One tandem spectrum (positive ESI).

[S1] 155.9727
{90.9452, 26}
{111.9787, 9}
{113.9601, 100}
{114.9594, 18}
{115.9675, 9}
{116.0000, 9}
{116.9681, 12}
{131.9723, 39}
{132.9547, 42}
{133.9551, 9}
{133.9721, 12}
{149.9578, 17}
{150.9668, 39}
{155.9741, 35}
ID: Likely iron adduct ion: FeC4H6NO2+. This scan alone may not settle the call. RT = 890 s

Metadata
Organism: Citrus sinensis
MS platform: maXis 4G
Preparation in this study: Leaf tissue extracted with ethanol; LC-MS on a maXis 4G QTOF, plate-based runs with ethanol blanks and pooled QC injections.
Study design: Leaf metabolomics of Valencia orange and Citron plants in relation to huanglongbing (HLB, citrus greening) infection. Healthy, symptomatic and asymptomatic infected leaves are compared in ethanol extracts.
Material: leaf
Extract: ethanol
Strain: Valencia orange
Data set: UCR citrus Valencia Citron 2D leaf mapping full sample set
